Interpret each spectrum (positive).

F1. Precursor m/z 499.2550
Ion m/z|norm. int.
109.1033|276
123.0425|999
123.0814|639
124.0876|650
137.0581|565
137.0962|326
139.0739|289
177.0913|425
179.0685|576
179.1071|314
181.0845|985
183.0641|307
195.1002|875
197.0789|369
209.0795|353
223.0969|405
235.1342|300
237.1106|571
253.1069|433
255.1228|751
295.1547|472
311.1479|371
By mass alone: 109.1033 C8H13+. Candidate ion formulas, none certain: C23H40NaO10+ 0.13. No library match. RT 10.6 min.

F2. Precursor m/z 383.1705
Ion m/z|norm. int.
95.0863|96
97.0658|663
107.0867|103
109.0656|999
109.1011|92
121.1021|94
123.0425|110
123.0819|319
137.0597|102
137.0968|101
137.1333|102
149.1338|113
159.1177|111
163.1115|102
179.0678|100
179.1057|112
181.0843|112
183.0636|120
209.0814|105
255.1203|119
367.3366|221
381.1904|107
By mass alone: 149.1338 C11H17+, 137.1333 C10H17+, 121.1021 C9H13+, 107.0867 C8H11+, 95.0863 C7H11+. Candidate ion formulas, none certain: C17H28NaO8+ 0.12. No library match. RT 10.6 min.

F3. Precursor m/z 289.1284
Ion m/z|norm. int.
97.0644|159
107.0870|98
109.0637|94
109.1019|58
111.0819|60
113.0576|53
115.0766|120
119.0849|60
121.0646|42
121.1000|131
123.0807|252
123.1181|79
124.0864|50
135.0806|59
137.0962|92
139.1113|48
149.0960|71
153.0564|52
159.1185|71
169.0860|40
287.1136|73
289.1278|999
Neutral losses: C6H12O6 to 109.0637. By mass alone: 159.1185 C12H15+, 123.1181 C9H15+, 109.1019 C8H13+, 107.0870 C8H11+. No confident formula. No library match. RT 10.6 min.

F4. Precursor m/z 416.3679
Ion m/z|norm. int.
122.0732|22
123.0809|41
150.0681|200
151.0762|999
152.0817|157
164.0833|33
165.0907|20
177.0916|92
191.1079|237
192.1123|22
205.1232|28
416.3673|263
Candidate ion formulas, none certain: C24H51NO2P+ 0.32; C26H46N3O+ 0.17. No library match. RT 10.7 min.

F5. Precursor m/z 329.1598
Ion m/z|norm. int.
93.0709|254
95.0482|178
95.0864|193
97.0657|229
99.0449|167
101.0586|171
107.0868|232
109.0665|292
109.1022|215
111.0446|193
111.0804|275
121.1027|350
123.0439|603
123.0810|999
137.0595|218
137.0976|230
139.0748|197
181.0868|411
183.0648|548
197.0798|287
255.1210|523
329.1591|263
By mass alone: 121.1027 C9H13+, 109.1022 C8H13+, 109.0665 C7H9O+, 107.0868 C8H11+, 95.0864 C7H11+, 93.0709 C7H9+. Candidate ion formulas, none certain: C14H26NaO7+ 0.13. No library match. RT 10.7 min.

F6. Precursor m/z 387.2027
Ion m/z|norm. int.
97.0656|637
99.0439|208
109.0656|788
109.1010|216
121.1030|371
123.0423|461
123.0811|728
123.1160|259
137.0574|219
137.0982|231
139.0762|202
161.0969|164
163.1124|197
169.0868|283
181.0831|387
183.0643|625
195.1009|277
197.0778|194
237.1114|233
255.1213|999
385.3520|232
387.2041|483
Tentative composition C17H32NaO8+. This ion alone may not settle the call. RT 10.7 min.
Peak assignments: m/z 97.0656 C6H9O+; m/z 99.0439 C5H7O2+; m/z 109.0656 C7H9O+; m/z 109.1010 C8H13+; m/z 121.1030 C9H13+; m/z 123.0423 C5H8NaO2+; m/z 123.0811 C8H11O+; m/z 137.0574 C6H10NaO2+; m/z 137.0982 C9H13O+; m/z 139.0762 C8H11O2+; m/z 161.0969 C11H13O+; m/z 163.1124 C11H15O+; m/z 169.0868 C9H13O3+; m/z 181.0831 C8H14NaO3+; m/z 183.0643 C7H12NaO4+; m/z 195.1009 C9H16NaO3+; m/z 237.1114 C11H18NaO4+; m/z 255.1213 C11H20NaO5+; m/z 387.2041 C17H32NaO8+ (precursor)

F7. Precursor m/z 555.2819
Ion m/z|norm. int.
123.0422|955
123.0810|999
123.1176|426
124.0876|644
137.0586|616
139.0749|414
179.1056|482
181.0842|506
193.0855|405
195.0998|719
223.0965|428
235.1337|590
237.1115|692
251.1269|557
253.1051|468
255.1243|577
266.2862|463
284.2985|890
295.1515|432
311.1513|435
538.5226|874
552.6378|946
By mass alone: 123.1176 C9H15+. No confident formula. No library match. RT 10.8 min.

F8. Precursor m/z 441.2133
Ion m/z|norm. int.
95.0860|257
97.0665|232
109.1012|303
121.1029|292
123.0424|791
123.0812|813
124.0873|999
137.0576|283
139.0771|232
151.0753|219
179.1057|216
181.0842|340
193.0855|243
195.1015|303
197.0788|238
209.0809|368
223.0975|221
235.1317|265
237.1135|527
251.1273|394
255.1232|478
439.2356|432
By mass alone: 121.1029 C9H13+, 97.0665 C6H9O+. Candidate ion formulas, none certain: C20H34NaO9+ 0.13. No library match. RT 10.8 min.

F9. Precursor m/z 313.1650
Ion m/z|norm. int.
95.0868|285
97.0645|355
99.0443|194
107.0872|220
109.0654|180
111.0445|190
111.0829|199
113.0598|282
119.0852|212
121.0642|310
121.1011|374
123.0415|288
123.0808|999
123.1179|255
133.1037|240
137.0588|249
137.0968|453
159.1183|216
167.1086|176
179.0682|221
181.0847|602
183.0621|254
Tentative composition C14H26NaO6+. This ion alone may not settle the call. RT 10.8 min.
Peak assignments: m/z 95.0868 C7H11+; m/z 97.0645 C6H9O+; m/z 99.0443 C5H7O2+; m/z 107.0872 C8H11+; m/z 109.0654 C7H9O+; m/z 111.0445 C6H7O2+; m/z 113.0598 C6H9O2+; m/z 121.1011 C9H13+; m/z 123.0415 C5H8NaO2+; m/z 123.0808 C8H11O+; m/z 123.1179 C9H15+; m/z 137.0588 C6H10NaO2+; m/z 137.0968 C9H13O+; m/z 159.1183 C12H15+; m/z 167.1086 C10H15O2+; m/z 179.0682 C8H12NaO3+; m/z 181.0847 C8H14NaO3+

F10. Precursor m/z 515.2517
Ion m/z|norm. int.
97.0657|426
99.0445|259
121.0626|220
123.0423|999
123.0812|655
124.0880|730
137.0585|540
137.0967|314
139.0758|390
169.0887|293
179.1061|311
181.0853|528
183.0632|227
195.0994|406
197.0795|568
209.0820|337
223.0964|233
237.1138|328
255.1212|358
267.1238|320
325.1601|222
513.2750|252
Tentative composition C21H35N6O9+. This spectrum alone may not be enough to confirm it. RT 10.9 min.
Peak assignments: m/z 97.0657 C6H9O+; m/z 99.0445 C5H7O2+; m/z 121.0626 C3H9N2O3+; m/z 123.0812 C8H11O+; m/z 124.0880 C6H10N3+; m/z 137.0967 C9H13O+; m/z 139.0758 C8H11O2+; m/z 181.0853 C6H9N6O+; m/z 325.1601 C12H25N2O8+

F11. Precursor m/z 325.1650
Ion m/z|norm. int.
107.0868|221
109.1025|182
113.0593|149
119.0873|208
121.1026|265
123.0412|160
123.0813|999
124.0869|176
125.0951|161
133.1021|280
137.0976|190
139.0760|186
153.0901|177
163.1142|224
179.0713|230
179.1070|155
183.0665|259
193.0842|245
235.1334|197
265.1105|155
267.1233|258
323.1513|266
Neutral losses: C6H10O4 to 179.1070. By mass alone: 133.1021 C10H13+, 121.1026 C9H13+, 119.0873 C9H11+, 109.1025 C8H13+, 107.0868 C8H11+. No confident formula. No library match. RT 10.9 min.

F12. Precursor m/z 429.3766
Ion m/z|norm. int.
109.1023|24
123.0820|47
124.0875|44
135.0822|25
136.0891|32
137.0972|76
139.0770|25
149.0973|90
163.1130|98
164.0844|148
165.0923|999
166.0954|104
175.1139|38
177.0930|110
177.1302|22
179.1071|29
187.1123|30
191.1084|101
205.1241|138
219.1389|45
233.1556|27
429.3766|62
Ion C29H49O2+, likely [M+H]+ of C29H48O2; structure open. Class: Prenol lipids. RT 11.0 min.
Peak assignments: m/z 123.0820 C8H11O+; m/z 137.0972 C9H13O+; m/z 149.0973 C10H13O+; m/z 163.1130 C11H15O+; m/z 165.0923 C10H13O2+; m/z 177.0930 C11H13O2+; m/z 191.1084 C12H15O2+; m/z 205.1241 C13H17O2+; m/z 219.1389 C14H19O2+; m/z 429.3766 C29H49O2+ (precursor)
Structure candidates for C29H48O2 [M+H]+, most likely first: 30% C=C(C)CCCC(C)CCCC(C)CCCC1(C)CCc2c(C)c(O)c(C)c(C)c2O1; 3% C=C(C)C(CCC(C)CCCC(C)C)CCC1(C)CCc2c(C)c(O)c(C)c(C)c2O1; 67% none of these

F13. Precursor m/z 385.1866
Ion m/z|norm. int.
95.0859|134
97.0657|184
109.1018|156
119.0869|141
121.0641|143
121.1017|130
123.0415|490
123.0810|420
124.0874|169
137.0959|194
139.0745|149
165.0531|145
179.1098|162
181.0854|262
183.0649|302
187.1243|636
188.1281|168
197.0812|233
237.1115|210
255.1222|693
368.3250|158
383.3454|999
By mass alone: 119.0869 C9H11+, 109.1018 C8H13+. No confident formula. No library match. RT 11.0 min.

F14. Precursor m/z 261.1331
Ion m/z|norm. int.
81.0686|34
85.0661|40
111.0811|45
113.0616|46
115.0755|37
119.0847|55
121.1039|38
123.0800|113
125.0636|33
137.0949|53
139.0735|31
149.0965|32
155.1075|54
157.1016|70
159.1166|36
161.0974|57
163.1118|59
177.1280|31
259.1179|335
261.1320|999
Neutral losses: C6H10O4 to 115.0755, C6H12O6 to 81.0686. By mass alone: 113.0616 C6H9O2+. Candidate ion formulas, none certain: C10H22NaO6+ 0.09. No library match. RT 11.0 min.

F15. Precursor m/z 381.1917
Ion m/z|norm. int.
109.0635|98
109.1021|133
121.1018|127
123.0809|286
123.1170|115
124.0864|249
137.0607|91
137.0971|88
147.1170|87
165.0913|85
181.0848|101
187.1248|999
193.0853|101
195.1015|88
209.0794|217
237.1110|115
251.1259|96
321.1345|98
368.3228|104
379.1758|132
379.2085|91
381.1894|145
Tentative composition C18H30NaO7+. This spectrum alone may not be enough to confirm it. RT 11.0 min.
Peak assignments: m/z 109.0635 C5H10NaO+; m/z 109.1021 C8H13+; m/z 121.1018 C9H13+; m/z 123.0809 C8H11O+; m/z 123.1170 C9H15+; m/z 137.0607 C8H9O2+; m/z 137.0971 C9H13O+; m/z 147.1170 C11H15+; m/z 165.0913 C10H13O2+; m/z 181.0848 C8H14NaO3+; m/z 209.0794 C9H14NaO4+; m/z 237.1110 C11H18NaO4+; m/z 251.1259 C12H20NaO4+; m/z 321.1345 C15H22NaO6+; m/z 381.1894 C18H30NaO7+ (precursor)

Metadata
Organism: Homo sapiens
MS platform: maXis
Extract: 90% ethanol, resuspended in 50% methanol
Material: feces (swab extract)
Method: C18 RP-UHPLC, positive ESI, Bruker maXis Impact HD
Study: feeding study
Tags: human, fecal, swab wash test
Repository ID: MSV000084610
